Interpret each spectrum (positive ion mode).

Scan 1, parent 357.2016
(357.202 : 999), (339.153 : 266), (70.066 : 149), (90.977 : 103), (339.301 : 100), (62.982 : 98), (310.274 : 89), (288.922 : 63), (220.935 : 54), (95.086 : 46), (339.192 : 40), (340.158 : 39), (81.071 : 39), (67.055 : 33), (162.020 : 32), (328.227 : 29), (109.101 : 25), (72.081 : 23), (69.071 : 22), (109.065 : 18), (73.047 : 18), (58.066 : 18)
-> Tentative composition C17H29N2O6+. The call may need more than this one scan. The spectrum may be mixed. Retention 392 s. CE 40.

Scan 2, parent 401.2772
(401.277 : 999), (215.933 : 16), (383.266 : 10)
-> Tentative composition C22H38N2NaO3+. Another ion of the same compound would help confirm this. Retention 393 s. CE 40.

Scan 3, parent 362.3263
(362.328 : 999) = precursor, (345.262 : 340), (72.081 : 320) = C4H10N+, (132.102 : 279) = C6H14NO2+, (67.055 : 182) = C5H7+, (81.070 : 156) = C6H9+, (70.066 : 122) = C4H8N+, (88.076 : 102) = C4H10NO+, (291.215 : 102), (147.080 : 87), (274.188 : 86), (194.139 : 82) = C8H20NO4+ loss of C12H24, (246.193 : 76), (148.084 : 74), (114.092 : 72) = C6H12NO+, (73.085 : 71), (57.071 : 67) = C4H9+, (256.263 : 65) = C16H34NO+ loss of C4H10O3, (214.773 : 58), (82.074 : 58), (55.055 : 56) = C4H7+, (175.076 : 55)
-> Likely formula C20H44NO4 ([M]+, ion C20H44NO4+). Likely class: Organooxygen compounds. A better scan would help confirm this. Confidence 0.91. The spectrum may be mixed. Retention 393 s. CE 40.
Ranked candidates for C20H44NO4 [M]+: CCCCCCCCCCCC[N+](CCO)(CCO)CCOCCO (in silico), p=0.17; something else, p=0.83

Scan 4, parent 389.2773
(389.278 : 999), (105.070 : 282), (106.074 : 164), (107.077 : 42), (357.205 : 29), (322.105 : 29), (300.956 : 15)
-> Low-mass fragments fit 105.070 C8H9+. Ranked ion formulas (unconfirmed): C21H38N2NaO3+, score 0.11. Retention 393 s. CE 40.

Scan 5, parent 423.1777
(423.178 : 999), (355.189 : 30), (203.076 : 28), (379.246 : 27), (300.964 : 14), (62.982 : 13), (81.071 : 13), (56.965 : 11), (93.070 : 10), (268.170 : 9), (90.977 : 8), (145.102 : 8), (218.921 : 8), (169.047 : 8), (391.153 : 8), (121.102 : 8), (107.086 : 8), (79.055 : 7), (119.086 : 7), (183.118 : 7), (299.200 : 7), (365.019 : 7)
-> Tentative composition C23H28NaO6+. The spectrum may be mixed. Retention 394 s. CE 40.

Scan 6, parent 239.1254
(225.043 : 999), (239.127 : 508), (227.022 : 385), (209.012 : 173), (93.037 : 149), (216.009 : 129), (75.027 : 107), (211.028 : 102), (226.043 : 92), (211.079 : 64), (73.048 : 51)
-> Reads as siloxane background ion. Confidence 0.95. The spectrum may be mixed. Retention 394 s. CE 40.

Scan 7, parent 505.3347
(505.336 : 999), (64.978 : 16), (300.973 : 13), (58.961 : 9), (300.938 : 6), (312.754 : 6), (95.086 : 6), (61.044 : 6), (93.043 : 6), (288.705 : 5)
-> Tentative composition C26H49O9+. Another ion of the same compound would help confirm this. Retention 394 s. CE 40.

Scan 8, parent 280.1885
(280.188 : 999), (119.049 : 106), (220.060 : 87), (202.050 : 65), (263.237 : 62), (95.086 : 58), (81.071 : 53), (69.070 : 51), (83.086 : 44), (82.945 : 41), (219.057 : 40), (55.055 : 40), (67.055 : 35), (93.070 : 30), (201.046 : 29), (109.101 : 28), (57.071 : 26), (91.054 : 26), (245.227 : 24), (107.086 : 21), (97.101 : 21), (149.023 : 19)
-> Low-mass fragments fit 109.101 C8H13+, 97.101 C7H13+, 95.086 C7H11+, 83.086 C6H11+, 81.071 C6H9+, 69.070 C5H9+, 67.055 C5H7+, 57.071 C4H9+, 55.055 C4H7+. Retention 394 s. CE 40.

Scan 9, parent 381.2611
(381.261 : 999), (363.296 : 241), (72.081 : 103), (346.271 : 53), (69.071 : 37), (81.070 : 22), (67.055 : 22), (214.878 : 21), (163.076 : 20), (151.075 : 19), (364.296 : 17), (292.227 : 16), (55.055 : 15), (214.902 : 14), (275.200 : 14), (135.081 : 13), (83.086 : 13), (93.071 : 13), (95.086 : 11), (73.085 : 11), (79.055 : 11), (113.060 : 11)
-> Low-mass fragments fit 93.071 C7H9+, 83.086 C6H11+, 81.070 C6H9+, 72.081 C4H10N+, 69.071 C5H9+, 67.055 C5H7+, 55.055 C4H7+. Retention 394 s. CE 40.

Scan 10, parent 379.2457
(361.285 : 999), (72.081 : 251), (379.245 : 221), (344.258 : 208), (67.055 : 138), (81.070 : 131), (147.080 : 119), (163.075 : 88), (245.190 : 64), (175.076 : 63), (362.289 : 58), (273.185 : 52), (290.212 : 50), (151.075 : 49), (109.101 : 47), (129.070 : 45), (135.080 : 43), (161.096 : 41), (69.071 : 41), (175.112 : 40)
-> Tentative composition C20H36NaO5+. Another ion of the same compound would help confirm this. The spectrum may be mixed. Retention 394 s. CE 40.

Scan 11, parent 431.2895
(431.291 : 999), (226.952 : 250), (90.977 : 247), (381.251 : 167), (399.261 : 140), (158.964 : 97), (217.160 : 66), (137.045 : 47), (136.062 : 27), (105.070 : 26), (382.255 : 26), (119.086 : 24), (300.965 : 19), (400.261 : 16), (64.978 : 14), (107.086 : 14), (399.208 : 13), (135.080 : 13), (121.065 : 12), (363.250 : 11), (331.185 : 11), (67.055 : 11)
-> Low-mass fragments fit 119.086 C9H11+, 107.086 C8H11+, 105.070 C8H9+. The spectrum may be mixed. Retention 395 s. CE 40.

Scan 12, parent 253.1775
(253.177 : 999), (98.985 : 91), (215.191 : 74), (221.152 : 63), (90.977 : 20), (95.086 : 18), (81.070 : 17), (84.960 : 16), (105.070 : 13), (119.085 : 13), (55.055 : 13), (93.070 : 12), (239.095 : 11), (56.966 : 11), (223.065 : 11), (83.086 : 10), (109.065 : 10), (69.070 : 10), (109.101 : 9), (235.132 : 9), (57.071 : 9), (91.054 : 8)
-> Neutral losses: CH4O to 221.152. Low-mass fragments fit 83.086 C6H11+, 69.070 C5H9+, 57.071 C4H9+, 55.055 C4H7+. Retention 395 s. CE 40.

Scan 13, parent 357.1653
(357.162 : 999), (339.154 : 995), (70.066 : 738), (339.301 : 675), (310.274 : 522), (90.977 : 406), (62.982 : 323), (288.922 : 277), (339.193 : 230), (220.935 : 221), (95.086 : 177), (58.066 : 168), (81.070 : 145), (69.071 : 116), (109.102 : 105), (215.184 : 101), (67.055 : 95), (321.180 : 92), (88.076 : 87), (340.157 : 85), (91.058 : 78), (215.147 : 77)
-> Low-mass fragments fit 109.102 C8H13+, 95.086 C7H11+, 88.076 C4H10NO+, 81.070 C6H9+, 70.066 C4H8N+, 69.071 C5H9+, 67.055 C5H7+, 58.066 C3H8N+. The spectrum may be mixed. Retention 395 s. CE 40.

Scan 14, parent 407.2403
(407.239 : 999) = precursor, (215.083 : 26), (321.167 : 16) = C16H26NaO5+ loss of C5H10O, (300.967 : 7), (375.212 : 5)
-> Tentative composition C21H36NaO6+. A better scan would help confirm this. Confidence 0.82. Retention 395 s. CE 40.

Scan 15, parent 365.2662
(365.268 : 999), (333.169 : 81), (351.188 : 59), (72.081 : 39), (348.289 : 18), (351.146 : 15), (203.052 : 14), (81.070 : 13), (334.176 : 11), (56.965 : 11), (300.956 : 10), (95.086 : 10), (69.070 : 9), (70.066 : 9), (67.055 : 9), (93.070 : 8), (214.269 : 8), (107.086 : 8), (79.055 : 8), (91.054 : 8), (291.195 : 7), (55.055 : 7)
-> Low-mass fragments fit 107.086 C8H11+, 95.086 C7H11+, 93.070 C7H9+, 91.054 C7H7+, 81.070 C6H9+, 79.055 C6H7+, 72.081 C4H10N+, 70.066 C4H8N+, 69.070 C5H9+, 67.055 C5H7+, 55.055 C4H7+. Retention 395 s. CE 40.

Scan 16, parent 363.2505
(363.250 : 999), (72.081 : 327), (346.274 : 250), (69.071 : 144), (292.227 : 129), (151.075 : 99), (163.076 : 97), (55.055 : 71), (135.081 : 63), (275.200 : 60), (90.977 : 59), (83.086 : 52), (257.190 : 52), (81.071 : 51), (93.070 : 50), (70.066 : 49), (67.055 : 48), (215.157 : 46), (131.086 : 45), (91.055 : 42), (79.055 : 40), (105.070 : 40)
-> Low-mass fragments fit 135.081 C9H11O+, 131.086 C10H11+, 105.070 C8H9+, 93.070 C7H9+, 91.055 C7H7+, 83.086 C6H11+, 81.071 C6H9+, 79.055 C6H7+, 72.081 C4H10N+, 70.066 C4H8N+, 69.071 C5H9+, 67.055 C5H7+, 55.055 C4H7+. The spectrum may be mixed. Retention 395 s. CE 40.

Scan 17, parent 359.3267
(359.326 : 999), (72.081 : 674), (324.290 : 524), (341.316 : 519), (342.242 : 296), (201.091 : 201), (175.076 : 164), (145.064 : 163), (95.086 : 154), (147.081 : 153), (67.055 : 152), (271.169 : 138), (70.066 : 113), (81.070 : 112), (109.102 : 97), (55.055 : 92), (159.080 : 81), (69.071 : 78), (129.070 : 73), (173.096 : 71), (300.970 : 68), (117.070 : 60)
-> Neutral losses: H2O to 341.316, H2O + NH3 to 324.290. Ranked ion formulas (unconfirmed): C20H43N2O3+, score 0.95. The first would be C20H42N2O3 as [M+H]+. Assuming C20H43N2O3+: main product ions: 341.316 C20H41N2O2+, 324.290 C20H38NO2+, 147.081 C10H11O+, 129.070 C10H9+, 117.070 C9H9+, 109.102 C8H13+, 95.086 C7H11+, 81.070 C6H9+, 72.081 C4H10N+, 70.066 C4H8N+, 69.071 C5H9+, 67.055 C5H7+, 55.055 C4H7+. The spectrum may be mixed. Retention 395 s. CE 40.

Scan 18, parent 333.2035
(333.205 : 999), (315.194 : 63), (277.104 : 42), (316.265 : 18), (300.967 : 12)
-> Tentative composition C18H30NaO4+. The spectrum may be mixed. Retention 396 s. CE 40.

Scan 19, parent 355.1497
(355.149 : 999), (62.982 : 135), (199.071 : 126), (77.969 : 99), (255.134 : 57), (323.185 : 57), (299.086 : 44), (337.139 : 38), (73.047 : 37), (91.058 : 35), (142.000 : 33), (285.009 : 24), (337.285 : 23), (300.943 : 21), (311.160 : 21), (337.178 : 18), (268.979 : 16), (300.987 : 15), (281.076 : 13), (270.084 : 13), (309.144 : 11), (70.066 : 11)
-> Low-mass fragments fit 70.066 C4H8N+. The spectrum may be mixed. Retention 396 s. CE 40.

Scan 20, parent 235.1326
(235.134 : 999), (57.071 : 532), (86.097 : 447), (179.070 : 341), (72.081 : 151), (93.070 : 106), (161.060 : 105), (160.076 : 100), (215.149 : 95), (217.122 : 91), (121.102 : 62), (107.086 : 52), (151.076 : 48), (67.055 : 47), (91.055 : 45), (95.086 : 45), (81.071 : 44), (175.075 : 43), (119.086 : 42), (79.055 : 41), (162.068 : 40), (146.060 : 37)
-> Neutral losses: C4H8 to 179.070. Low-mass fragments fit 121.102 C9H13+, 119.086 C9H11+, 107.086 C8H11+, 95.086 C7H11+, 93.070 C7H9+, 91.055 C7H7+, 86.097 C5H12N+, 81.071 C6H9+, 79.055 C6H7+, 72.081 C4H10N+, 67.055 C5H7+, 57.071 C4H9+. The spectrum may be mixed. Retention 396 s. CE 40.

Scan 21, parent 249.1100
(249.110 : 999) = precursor, (215.840 : 106), (81.071 : 70) = C6H9+ loss of C6H9NaO4, (137.060 : 68) = C8H9O2+ loss of C4H9NaO2, (95.086 : 60) = C7H11+ loss of C5H7NaO4, (215.814 : 47), (105.070 : 45) = C8H9+ loss of C4H9NaO4, (220.906 : 45), (231.175 : 42), (107.086 : 41) = C8H11+ loss of C4H7NaO4, (93.070 : 38) = C7H9+ loss of C5H9NaO4, (119.085 : 38) = C9H11+ loss of C3H7NaO4, (121.101 : 34) = C9H13+ loss of C3H5NaO4, (79.055 : 34) = C6H7+ loss of C6H11NaO4, (67.055 : 32) = C5H7+ loss of C7H11NaO4, (133.101 : 31) = C10H13+ loss of C2H5NaO4, (111.044 : 30) = C6H7O2+ loss of C6H11NaO2, (84.960 : 27), (91.055 : 26) = C7H7+ loss of C5H11NaO4, (135.116 : 26) = C10H15+ loss of C2H3NaO4, (151.112 : 25) = C10H15O+ loss of C2H3NaO3, (69.070 : 25) = C5H9+ loss of C7H9NaO4
-> Likely formula C12H18O4 ([M+Na]+, ion C12H18NaO4+). A better scan would help confirm this. Confidence 0.87. The spectrum may be mixed. Retention 397 s. CE 40.

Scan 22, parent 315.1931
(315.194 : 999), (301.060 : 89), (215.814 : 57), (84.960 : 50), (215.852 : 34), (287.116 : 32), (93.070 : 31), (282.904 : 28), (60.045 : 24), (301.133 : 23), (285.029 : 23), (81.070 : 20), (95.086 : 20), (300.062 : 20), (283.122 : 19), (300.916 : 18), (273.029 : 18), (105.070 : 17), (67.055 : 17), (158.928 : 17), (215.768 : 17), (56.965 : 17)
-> Composition C18H28NaO3+; not identified further. Another ion of the same compound would help confirm this. Retention 397 s. CE 40.

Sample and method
Sample origin: Triticum aestivum
Mass spectrometer: Thermo Q Exactive HF-X Orbitrap
This injection: extract: 80% methanol; method: positive polarity, C18; material: grain; strain: Zhoumai 22; sample source: wheat grains; cultivar: ZM22
Dataset: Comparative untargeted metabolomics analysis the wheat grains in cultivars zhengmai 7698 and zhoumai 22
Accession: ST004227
